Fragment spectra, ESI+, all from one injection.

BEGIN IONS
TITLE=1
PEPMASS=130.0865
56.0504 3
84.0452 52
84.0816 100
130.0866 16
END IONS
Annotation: Tentatively Pipecolic acid, O=C(O)C1CCCCN1 (C6H11NO2, [M+H]+).
Chance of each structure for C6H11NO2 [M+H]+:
Pipecolic acid, O=C(O)C1CCCCN1 (70%)
something else (30%)
Peak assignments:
84.0452 = C4H6NO+ (loss of C2H6O)
84.0816 = C5H10N+ (loss of CH2O2)
130.0866 = C6H12NO2+ (precursor)

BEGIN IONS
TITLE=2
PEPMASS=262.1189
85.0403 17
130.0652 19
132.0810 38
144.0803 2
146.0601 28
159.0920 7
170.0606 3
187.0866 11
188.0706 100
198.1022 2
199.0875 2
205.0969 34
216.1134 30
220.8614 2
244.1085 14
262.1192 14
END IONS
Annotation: Tentatively Glycyl-tryptophan, NCC(=O)NC(Cc1c[nH]c2ccccc12)C(=O)O or a related isomer (C13H15N3O3, [M+H]+).
Chance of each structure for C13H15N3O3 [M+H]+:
Glycyl-tryptophan, NCC(=O)NC(Cc1c[nH]c2ccccc12)C(=O)O (68%)
something else (32%)
Peak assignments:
85.0403 = C3H5N2O+
130.0652 = C9H8N+
132.0810 = C9H10N+
146.0601 = C9H8NO+
159.0920 = C10H11N2+
187.0866 = C11H11N2O+ (loss of C2H5NO2)
188.0706 = C11H10NO2+ (loss of C2H6N2O)
216.1134 = C12H14N3O+ (loss of CH2O2)
244.1085 = C13H14N3O2+ (loss of H2O)
262.1192 = C13H16N3O3+ (precursor)

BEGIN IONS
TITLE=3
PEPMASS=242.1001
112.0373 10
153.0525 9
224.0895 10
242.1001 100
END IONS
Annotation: [M+Na]+ of C9H17NO5, probably pantothenic acid, CC(C)(CO)C(O)C(=O)NCCC(=O)O.
Chance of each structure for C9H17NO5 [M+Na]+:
pantothenic acid, CC(C)(CO)C(O)C(=O)NCCC(=O)O (85%)
something else (15%)
Peak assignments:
112.0373 = C3H7NNaO2+
153.0525 = C6H10NaO3+ (loss of C3H7NO2)
224.0895 = C9H15NNaO4+ (loss of H2O)
242.1001 = C9H17NNaO5+ (precursor)

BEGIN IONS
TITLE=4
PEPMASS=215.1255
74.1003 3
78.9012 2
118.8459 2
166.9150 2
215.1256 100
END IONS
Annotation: Ion formula C9H20NaO4+; adduct and structure open. This ion alone may not settle the call.

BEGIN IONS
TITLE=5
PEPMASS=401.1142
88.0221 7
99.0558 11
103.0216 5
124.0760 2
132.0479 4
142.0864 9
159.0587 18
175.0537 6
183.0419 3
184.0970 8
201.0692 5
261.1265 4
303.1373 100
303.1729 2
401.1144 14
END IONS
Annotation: [M+H]+ of C13H25N2O8PS, probably S-acetylphosphopantotheine, CC(=O)SCCNC(=O)CCNC(=O)C(O)C(C)(C)COP(=O)(O)O. Likely class: Carboxylic acids and derivatives.
Chance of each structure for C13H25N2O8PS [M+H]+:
S-acetylphosphopantotheine, CC(=O)SCCNC(=O)CCNC(=O)C(O)C(C)(C)COP(=O)(O)O (70%)
something else (30%)
Peak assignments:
88.0221 = C3H6NS+
99.0558 = C4H7N2O+
103.0216 = C4H7OS+ from *CCSC(C)=O
132.0479 = C5H10NOS+
142.0864 = C7H12NO2+
159.0587 = C6H11N2OS+
175.0537 = C6H11N2O2S+
184.0970 = C9H14NO3+
261.1265 = C12H22O4P+
303.1373 = C13H23N2O4S+ from *CC(C)(C)C(O)C(=O)NCCC(=O)NCCSC(C)=O
401.1144 = C13H26N2O8PS+ (precursor)

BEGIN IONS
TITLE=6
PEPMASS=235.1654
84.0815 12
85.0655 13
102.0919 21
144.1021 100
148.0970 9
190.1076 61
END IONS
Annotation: C10H23N2O4+; most likely C10H19NO4 as [M+NH4]+. No structure assigned.
Peak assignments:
84.0815 = C5H10N+
85.0655 = C5H9O+
102.0919 = C5H12NO+
144.1021 = C7H14NO2+ (loss of C3H9NO2)
148.0970 = C6H14NO3+ (loss of C4H9NO)
190.1076 = C8H16NO4+ (loss of C2H7N)

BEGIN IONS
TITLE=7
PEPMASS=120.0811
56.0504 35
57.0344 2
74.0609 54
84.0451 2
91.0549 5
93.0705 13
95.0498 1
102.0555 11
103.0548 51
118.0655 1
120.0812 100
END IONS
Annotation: Ion formula C8H10N+; adduct and structure open. May be an in-source fragment.
Peak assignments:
56.0504 = C3H6N+ (loss of C5H4)
91.0549 = C7H7+ (loss of CH3N)
93.0705 = C7H9+ (loss of HCN)
103.0548 = C8H7+ (loss of NH3)
120.0812 = C8H10N+ (precursor)

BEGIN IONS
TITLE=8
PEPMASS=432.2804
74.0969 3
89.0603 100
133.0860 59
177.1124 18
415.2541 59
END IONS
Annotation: [M+NH4]+ of C18H38O10, probably Nonaethylene glycol, OCCOCCOCCOCCOCCOCCOCCOCCOCCO.
Chance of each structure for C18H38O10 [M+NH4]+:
Nonaethylene glycol, OCCOCCOCCOCCOCCOCCOCCOCCOCCO (87%)
something else (13%)
Peak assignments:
89.0603 = C4H9O2+ from *CCOCCO
133.0860 = C6H13O3+ from *CCOCCOCCO
177.1124 = C8H17O4+ from *CCOCCOCCOCCO
415.2541 = C18H39O10+ (loss of NH3)

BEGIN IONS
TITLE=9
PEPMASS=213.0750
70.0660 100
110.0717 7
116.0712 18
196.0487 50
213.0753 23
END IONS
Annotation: Tentatively Arginine, NC(N)=NCCCC(N)C(=O)O (C6H14N4O2, [M+K]+).
Chance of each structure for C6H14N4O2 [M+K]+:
Arginine, NC(N)=NCCCC(N)C(=O)O (59%)
something else (41%)
Peak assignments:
70.0660 = C4H8N+
110.0717 = C5H8N3+
116.0712 = C5H10NO2+ (loss of CH4KN3)
196.0487 = C6H11KN3O2+ (loss of NH3)
213.0753 = C6H14KN4O2+ (precursor)

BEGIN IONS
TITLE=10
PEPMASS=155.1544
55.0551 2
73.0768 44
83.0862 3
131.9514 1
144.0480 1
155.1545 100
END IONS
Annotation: C9H19N2+; most likely C9H18N2 as [M+H]+. No structure assigned.
Chance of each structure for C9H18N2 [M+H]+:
N'-cyclohexyl-N,N-dimethylmethanimidamide, CN(C)C=NC1CCCCC1 (6%)
N'-cyclohexylpropanimidamide, CCC(N)=NC1CCCCC1 (4%)
N-cyclohexyl-N,N'-dimethylmethanimidamide, CN=CN(C)C1CCCCC1 (3%)
something else (87%)
Peak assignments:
73.0768 = C3H9N2+ (loss of C6H10)
83.0862 = C6H11+ (loss of C3H8N2)
155.1545 = C9H19N2+ (precursor)

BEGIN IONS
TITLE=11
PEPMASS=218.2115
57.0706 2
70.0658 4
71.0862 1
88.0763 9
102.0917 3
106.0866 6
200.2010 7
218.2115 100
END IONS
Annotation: Tentatively 2-[2-hydroxyethyl(octyl)amino]ethanol, CCCCCCCCN(CCO)CCO (C12H27NO2, [M+H]+).
Chance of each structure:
2-[2-hydroxyethyl(octyl)amino]ethanol, CCCCCCCCN(CCO)CCO as [M+H]+ (60%)
Dodecanoic acid, CCCCCCCCCCCC(=O)O as [M+NH4]+ (7%)
something else (33%)
Peak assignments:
57.0706 = C4H9+
70.0658 = C4H8N+
71.0862 = C5H11+
88.0763 = C4H10NO+
102.0917 = C5H12NO+
106.0866 = C4H12NO2+
200.2010 = C12H26NO+ (loss of H2O)
218.2115 = C12H28NO2+ (precursor)

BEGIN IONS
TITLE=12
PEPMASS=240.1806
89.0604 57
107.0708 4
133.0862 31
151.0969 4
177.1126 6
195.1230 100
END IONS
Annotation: [M+NH4]+ of C10H22O5, probably 3,6,9,12-Tetraoxatetradecan-1-ol, CCOCCOCCOCCOCCO. Likely class: Organooxygen compounds.
Chance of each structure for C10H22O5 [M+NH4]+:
3,6,9,12-Tetraoxatetradecan-1-ol, CCOCCOCCOCCOCCO (73%)
something else (27%)
Peak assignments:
89.0604 = C4H9O2+
151.0969 = C6H15O4+ from *OCCOCCOCCO
177.1126 = C8H17O4+ (loss of C2H9NO)
195.1230 = C8H19O5+ (loss of C2H7N)

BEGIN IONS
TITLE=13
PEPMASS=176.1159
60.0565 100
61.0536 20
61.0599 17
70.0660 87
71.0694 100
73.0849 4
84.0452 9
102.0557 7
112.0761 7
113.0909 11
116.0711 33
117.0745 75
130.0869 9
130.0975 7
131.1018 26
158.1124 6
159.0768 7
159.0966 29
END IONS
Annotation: Low-mass fragments fit 130.0975 C5H12N3O+, 130.0869 C6H12NO2+, 116.0711 C5H10NO2+, 102.0557 C4H8NO2+. No formula scored well. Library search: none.

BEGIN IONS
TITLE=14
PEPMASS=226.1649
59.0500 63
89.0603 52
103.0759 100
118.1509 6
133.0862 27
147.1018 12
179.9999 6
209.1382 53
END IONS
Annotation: [M+NH4]+ of C9H20O5, probably COCCOCCOCCOCCO.
Chance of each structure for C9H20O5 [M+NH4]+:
COCCOCCOCCOCCO (81%)
something else (19%)
Peak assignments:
59.0500 = C3H7O+
89.0603 = C4H9O2+
103.0759 = C5H11O2+ from *CCOCCOC
133.0862 = C6H13O3+ (loss of C3H11NO2)
147.1018 = C7H15O3+ from *CCOCCOCCOC
209.1382 = C9H21O5+ (loss of NH3)

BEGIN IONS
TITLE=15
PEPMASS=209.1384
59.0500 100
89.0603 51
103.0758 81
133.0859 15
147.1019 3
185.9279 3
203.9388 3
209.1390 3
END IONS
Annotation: [M+H]+ of C9H20O5, probably COCCOCCOCCOCCO.
Chance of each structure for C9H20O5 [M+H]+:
COCCOCCOCCOCCO (82%)
something else (18%)
Peak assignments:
59.0500 = C3H7O+
89.0603 = C4H9O2+
103.0758 = C5H11O2+ from *CCOCCOC
133.0859 = C6H13O3+ (loss of C3H8O2)
209.1390 = C9H21O5+ (precursor)

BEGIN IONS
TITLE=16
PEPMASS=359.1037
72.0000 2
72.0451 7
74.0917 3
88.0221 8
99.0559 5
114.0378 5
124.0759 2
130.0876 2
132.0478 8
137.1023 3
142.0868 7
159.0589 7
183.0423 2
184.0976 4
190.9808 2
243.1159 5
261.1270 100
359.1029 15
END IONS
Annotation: [M+H]+ of C11H23N2O7PS, probably Phosphopantetheine, CC(C)(COP(=O)(O)O)C(O)C(=O)NCCC(=O)NCCS.
Chance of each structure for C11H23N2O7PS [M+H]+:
Phosphopantetheine, CC(C)(COP(=O)(O)O)C(O)C(=O)NCCC(=O)NCCS (80%)
something else (20%)
Peak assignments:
72.0451 = C3H6NO+
88.0221 = C3H6NS+
99.0559 = C4H7N2O+
114.0378 = C5H8NS+
132.0478 = C5H10NOS+ from *CCC(=O)NCCS
142.0868 = C7H12NO2+
159.0589 = C6H11N2OS+
261.1270 = C11H21N2O3S+ from *CC(C)(C)C(O)C(=O)NCCC(=O)NCCS
359.1029 = C11H24N2O7PS+ (precursor)

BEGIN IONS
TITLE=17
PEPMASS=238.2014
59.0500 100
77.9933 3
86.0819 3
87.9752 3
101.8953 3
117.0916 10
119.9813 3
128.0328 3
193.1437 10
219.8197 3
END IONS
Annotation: C11H28NO4+; most likely C11H24O4 as [M+NH4]+. No structure assigned.
Peak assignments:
59.0500 = C3H7O+
117.0916 = C6H13O2+
193.1437 = C9H21O4+ (loss of C2H7N)

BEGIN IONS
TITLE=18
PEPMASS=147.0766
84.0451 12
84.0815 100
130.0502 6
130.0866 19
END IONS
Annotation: Ion formula C5H11N2O3+; adduct and structure open.

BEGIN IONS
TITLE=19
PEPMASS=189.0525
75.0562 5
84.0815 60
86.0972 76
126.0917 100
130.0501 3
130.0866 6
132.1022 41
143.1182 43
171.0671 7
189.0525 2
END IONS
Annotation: No formula scored well. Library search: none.

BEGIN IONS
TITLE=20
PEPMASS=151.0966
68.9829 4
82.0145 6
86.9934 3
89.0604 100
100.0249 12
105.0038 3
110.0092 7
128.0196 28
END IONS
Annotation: [M+H]+ of C6H14O4, probably Triethylene glycol, OCCOCCOCCO.
Chance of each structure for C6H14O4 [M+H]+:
Triethylene glycol, OCCOCCOCCO (77%)
something else (23%)
Peak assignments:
89.0604 = C4H9O2+ from *CCOCCO

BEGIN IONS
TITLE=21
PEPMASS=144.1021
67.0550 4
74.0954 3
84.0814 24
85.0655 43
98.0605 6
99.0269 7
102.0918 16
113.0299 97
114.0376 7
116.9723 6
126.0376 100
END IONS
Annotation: Ion formula C7H14NO2+; adduct and structure open.

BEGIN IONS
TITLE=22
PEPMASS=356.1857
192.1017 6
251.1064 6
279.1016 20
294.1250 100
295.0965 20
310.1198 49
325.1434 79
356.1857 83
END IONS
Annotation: Ion formula C21H26NO4+; adduct and structure open.

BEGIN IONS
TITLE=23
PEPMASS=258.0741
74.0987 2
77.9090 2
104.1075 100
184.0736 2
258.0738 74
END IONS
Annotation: [M+K]+ of C9H17NO5, probably pantothenic acid, CC(C)(CO)C(O)C(=O)NCCC(=O)O. This ion alone may not settle the call.
Peak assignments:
104.1075 = C5H14NO+
258.0738 = C9H17KNO5+ (precursor)

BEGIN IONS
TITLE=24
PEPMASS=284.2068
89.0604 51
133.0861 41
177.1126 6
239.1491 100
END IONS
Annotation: Tentatively 3,6,9,12,15-Pentaoxaheptadecan-1-ol, CCOCCOCCOCCOCCOCCO (C12H26O6, [M+NH4]+). Likely class: Organooxygen compounds.
Chance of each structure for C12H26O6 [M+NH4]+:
3,6,9,12,15-Pentaoxaheptadecan-1-ol, CCOCCOCCOCCOCCOCCO (55%)
something else (45%)
Peak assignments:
89.0604 = C4H9O2+
133.0861 = C6H13O3+
239.1491 = C10H23O6+ (loss of C2H7N)

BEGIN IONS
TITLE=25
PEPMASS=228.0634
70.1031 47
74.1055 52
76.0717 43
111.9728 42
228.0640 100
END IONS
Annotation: Ion formula C8H15KNO4+; adduct and structure open. This ion alone may not settle the call.
